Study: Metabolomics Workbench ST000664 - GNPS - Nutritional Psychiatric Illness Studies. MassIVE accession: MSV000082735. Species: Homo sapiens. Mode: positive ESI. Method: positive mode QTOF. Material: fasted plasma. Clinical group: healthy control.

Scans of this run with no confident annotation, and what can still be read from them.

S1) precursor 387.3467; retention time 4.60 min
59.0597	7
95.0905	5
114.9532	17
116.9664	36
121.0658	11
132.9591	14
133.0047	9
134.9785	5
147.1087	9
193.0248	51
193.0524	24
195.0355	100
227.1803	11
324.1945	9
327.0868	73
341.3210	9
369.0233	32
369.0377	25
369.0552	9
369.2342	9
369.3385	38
Tentative composition C23H47O4+. Much of the strong signal is not assigned to this ion.

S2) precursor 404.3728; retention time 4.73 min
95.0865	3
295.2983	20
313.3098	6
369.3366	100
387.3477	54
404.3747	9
Tentatively the lipid MG 20:0 (C23H46O4, [M+NH4]+). Confidence 0.52.
Assigned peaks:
  404.3747: C23H50NO4+ precursor
  387.3477: C23H47O4+
  369.3366: C23H45O3+
  313.3098: C20H41O2+

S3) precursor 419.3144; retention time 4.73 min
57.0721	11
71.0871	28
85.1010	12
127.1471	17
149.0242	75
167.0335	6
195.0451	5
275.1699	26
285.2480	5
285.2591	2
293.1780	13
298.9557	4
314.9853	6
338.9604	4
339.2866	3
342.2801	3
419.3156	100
The ion is C26H43O4+. This scan alone may not settle the call.

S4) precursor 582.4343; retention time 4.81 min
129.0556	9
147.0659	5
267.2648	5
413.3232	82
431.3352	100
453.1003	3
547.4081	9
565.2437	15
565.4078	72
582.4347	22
Neutral losses: NH3 to 565.4078. By mass alone: 129.0556 C6H9O3+. Formula candidates: C31H61NNaO7+ (64% of fragment height). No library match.

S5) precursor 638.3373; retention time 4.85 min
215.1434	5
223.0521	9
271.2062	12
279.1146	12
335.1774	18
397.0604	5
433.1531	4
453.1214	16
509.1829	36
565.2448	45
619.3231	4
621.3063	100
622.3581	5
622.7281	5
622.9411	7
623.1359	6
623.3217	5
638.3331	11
Tentative composition C33H54NO7P2+. This ion alone may not settle the call.

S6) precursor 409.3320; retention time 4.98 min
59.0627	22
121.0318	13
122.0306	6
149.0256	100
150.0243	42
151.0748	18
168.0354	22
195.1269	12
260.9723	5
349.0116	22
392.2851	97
Tentative composition C25H45O4+. This scan alone may not settle the call. Much of the strong signal is not assigned to this ion.

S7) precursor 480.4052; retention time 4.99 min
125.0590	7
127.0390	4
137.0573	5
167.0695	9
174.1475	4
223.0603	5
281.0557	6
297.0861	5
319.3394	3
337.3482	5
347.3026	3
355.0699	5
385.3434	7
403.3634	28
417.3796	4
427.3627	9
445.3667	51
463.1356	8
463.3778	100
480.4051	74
Tentative composition C29H54NO4+. This ion alone may not settle the call. Confidence 0.55.
Assigned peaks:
  480.4051: C29H54NO4+ precursor
  463.3778: C29H51O4+
  445.3667: C29H49O3+
  337.3482: C23H45O+
  125.0590: C7H9O2+

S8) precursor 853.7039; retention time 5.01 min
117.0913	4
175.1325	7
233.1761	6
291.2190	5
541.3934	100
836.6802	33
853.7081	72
Tentative composition C58H93O4+. This ion alone may not settle the call.

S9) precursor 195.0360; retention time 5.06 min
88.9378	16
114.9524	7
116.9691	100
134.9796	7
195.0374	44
Reads as inorganic or metal-containing ion. Confidence 0.80.

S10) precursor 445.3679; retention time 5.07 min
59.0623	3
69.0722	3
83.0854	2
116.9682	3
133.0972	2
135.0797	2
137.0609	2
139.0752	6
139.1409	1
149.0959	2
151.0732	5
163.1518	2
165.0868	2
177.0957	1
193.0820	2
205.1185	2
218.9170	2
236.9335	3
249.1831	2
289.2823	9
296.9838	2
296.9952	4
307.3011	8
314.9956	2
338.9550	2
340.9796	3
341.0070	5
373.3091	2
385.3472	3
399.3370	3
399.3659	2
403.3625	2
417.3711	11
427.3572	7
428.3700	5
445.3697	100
Tentative composition C29H49O3+.

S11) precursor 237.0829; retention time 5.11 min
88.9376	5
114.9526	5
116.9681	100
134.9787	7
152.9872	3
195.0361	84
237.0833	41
Probably not a sample metabolite as such: calcium adduct ion, CaC8H21O3S+. Confidence 0.93.

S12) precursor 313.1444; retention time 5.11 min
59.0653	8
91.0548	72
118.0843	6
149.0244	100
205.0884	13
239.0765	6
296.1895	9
[M+H]+ of C19H20O4; probably Benzyl butyl phthalate, CCCCOC(=O)c1ccccc1C(=O)OCc1ccccc1 or a near isomer. This scan alone may not settle the call. Confidence 0.73.
Possible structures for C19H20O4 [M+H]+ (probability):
  Benzyl butyl phthalate, CCCCOC(=O)c1ccccc1C(=O)OCc1ccccc1, p=0.73
  something else, p=0.27
Assigned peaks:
  149.0244: C8H5O3+
  91.0548: C7H7+

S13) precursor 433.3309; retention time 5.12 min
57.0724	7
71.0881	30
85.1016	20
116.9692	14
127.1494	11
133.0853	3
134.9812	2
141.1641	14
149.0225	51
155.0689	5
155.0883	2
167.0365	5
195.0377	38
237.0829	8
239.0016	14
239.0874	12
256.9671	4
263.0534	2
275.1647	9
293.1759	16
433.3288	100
By mass alone: 141.1641 C10H21+, 127.1494 C9H19+, 85.1016 C6H13+. Formula: undetermined. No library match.

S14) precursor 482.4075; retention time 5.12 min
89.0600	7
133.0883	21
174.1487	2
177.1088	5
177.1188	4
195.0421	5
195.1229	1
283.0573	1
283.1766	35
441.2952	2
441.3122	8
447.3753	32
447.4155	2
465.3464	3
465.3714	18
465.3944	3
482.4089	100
Tentative composition C25H56NO7+. This scan alone may not settle the call.

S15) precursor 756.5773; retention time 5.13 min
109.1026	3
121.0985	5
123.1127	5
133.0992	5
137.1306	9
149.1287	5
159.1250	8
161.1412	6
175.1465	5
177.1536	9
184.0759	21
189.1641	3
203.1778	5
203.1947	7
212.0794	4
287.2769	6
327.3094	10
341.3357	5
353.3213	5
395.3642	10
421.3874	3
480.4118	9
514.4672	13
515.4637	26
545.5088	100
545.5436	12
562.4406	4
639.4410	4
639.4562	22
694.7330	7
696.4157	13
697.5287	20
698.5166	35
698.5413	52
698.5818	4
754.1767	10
Tentative composition C46H78NO7+. Confidence 0.54.
Assigned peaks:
  698.5413: C43H72NO6+
  698.5166: C43H70O7+•
  697.5287: C43H71NO6+•
  545.5088: C40H65+
  515.4637: C38H59+
  353.3213: C26H41+
  184.0759: C12H10NO+

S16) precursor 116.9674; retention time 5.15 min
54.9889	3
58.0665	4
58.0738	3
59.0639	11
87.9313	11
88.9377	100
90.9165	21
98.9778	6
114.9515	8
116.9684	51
Reads as inorganic or metal-containing ion. Confidence 0.80.
